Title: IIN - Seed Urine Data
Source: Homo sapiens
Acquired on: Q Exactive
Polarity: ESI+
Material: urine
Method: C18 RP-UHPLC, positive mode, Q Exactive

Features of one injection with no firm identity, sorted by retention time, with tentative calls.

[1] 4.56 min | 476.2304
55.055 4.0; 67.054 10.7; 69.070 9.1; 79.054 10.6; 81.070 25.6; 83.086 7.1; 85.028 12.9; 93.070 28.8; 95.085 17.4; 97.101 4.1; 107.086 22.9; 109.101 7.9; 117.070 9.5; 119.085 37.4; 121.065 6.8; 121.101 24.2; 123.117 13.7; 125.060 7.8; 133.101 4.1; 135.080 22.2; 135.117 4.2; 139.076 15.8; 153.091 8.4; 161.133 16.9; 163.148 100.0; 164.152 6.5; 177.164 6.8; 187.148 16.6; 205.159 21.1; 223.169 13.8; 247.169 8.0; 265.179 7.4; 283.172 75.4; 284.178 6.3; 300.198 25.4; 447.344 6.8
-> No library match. Formula candidates: C22H38NO8S+, score 0.48. Losses from the precursor: C6H8O6 to 300.198. Low-mass fragments fit 163.148 C12H19+, 161.133 C12H17+, 139.076 C8H11O2+, 135.080 C9H11O+, 125.060 C7H9O2+, 123.117 C9H15+, 121.101 C9H13+, 121.065 C8H9O+, 119.085 C9H11+, 117.070 C9H9+, 109.101 C8H13+, 107.086 C8H11+, 95.085 C7H11+, 93.070 C7H9+, 85.028 C4H5O2+, 83.086 C6H11+, 81.070 C6H9+, 79.054 C6H7+, 69.070 C5H9+, 67.054 C5H7+.

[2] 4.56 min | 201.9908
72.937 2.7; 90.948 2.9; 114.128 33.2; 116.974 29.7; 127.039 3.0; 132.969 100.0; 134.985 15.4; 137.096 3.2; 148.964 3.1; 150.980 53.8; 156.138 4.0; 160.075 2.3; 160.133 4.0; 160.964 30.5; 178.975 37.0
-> Reads as inorganic or metal-containing ion.

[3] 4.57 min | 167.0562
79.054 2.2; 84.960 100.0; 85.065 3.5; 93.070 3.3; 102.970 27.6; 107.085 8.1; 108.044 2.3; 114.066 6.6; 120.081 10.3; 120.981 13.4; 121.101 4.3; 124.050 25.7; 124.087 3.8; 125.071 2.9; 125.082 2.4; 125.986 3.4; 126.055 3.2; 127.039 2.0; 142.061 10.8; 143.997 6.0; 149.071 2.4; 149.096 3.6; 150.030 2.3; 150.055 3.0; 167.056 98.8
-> C6H7N4O2+; most likely C6H6N4O2 as [M+H]+. No structure assigned. Much of the strong signal is not assigned to this ion.

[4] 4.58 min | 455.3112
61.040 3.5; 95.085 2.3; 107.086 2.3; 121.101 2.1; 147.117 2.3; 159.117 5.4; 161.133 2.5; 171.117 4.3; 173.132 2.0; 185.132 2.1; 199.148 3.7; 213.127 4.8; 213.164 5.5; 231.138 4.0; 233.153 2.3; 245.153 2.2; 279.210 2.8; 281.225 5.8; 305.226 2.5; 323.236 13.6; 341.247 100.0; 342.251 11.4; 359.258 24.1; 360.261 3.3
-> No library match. Formula candidates: C24H43N2O6+, score 0.67. Assuming C24H43N2O6+: fragment formulas: 359.258 C23H35O3+, 341.247 C23H33O2+, 323.236 C23H31O+, 281.225 C21H29+, 231.138 C15H19O2+, 213.164 C16H21+, 213.127 C15H17O+, 171.117 C13H15+, 159.117 C12H15+.

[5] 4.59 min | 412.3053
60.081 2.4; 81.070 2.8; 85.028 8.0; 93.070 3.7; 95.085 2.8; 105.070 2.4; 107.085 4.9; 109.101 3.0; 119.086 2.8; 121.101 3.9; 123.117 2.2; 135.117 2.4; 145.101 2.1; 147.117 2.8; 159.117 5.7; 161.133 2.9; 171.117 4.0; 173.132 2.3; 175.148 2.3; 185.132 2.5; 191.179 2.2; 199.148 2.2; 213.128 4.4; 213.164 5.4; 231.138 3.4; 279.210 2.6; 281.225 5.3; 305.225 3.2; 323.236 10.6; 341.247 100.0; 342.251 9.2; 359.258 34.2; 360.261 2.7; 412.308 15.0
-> Tentatively Norcholic acid, CC(CC(=O)O)C1CCC2C3C(O)CC4CC(O)CCC4(C)C3CC(O)C12C (C23H38O5, [M+NH4]+). Likely class: Steroids and steroid derivatives.
Annotated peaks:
- 412.308: precursor
- 359.258: C23H35O3+ (loss of 2 H2O + NH3)
- 341.247: C23H33O2+ (loss of H9NO3)
- 323.236: C23H31O+ (loss of H11NO4)
- 281.225: C21H29+
- 213.164: C16H21+
- 213.128: C15H17O+
- 171.117: C13H15+
- 159.117: C12H15+
- 107.085: C8H11+
- 85.028: C4H5O2+
Structure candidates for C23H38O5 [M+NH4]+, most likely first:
- Norcholic acid, CC(CC(=O)O)C1CCC2C3C(O)CC4CC(O)CCC4(C)C3CC(O)C12C (53%)
- CC(CCC(=O)O)C1CCC2C1C(O)CC1C2C(O)CC2CC(O)CCC21C (8%)
- CC(CCC(=O)O)C1CCC2C3C(O)CC4CC(O)CCC4C3CC(O)C12C (5%)
- Noravicholic acid, CC(CC(=O)O)C1C(O)CC2C3C(O)CC4CC(O)CCC4(C)C3CCC21C (4%)
- CC(CCC(=O)O)C1C(O)CC2C1CCC1C2C(O)CC2CC(O)CCC21C (4%)
- none of these (26%)

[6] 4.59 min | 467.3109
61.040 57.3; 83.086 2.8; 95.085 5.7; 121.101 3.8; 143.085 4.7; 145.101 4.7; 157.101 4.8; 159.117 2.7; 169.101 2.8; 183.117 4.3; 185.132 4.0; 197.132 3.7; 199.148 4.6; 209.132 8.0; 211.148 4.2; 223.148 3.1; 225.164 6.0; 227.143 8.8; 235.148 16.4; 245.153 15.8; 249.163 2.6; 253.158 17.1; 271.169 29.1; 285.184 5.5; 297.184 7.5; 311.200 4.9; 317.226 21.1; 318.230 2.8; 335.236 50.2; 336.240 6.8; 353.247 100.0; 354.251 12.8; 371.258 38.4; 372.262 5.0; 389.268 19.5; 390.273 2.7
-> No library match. Formula candidates: C25H43N2O6+, score 0.41. Low-mass fragments fit 95.085 C7H11+.

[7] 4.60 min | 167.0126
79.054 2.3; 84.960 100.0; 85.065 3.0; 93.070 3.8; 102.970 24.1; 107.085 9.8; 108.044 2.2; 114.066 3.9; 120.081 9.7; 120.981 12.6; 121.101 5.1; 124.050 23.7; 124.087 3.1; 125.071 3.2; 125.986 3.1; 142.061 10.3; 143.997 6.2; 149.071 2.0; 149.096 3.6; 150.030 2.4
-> Reads as inorganic or metal-containing ion. A better scan would help confirm this.

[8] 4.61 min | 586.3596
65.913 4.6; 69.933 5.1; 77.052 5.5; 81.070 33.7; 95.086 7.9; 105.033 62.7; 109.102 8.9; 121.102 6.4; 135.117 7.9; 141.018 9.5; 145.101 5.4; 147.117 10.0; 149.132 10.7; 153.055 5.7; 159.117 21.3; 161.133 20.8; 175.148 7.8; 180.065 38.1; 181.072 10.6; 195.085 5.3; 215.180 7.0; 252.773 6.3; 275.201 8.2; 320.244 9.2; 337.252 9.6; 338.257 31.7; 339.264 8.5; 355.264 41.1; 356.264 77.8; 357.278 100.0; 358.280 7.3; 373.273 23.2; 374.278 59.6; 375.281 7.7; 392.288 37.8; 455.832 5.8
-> Ion formula C30H52NO10+; adduct and structure open. Likely class: Steroids and steroid derivatives. A better scan would help confirm this.
Annotated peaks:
- 373.273: C24H37O3+
- 357.278: C24H37O2+
- 320.244: C16H34NO5+
- 275.201: C18H27O2+
- 215.180: C16H23+
- 195.085: C7H15O6+
- 180.065: C9H10NO3+
- 175.148: C13H19+
- 161.133: C12H17+
- 159.117: C12H15+
- 153.055: C8H9O3+
- 149.132: C11H17+
- 147.117: C11H15+
- 145.101: C11H13+
- 141.018: C6H5O4+
- 135.117: C10H15+
- 121.102: C9H13+
- 109.102: C8H13+
- 105.033: C7H5O+
- 95.086: C7H11+
- 81.070: C6H9+
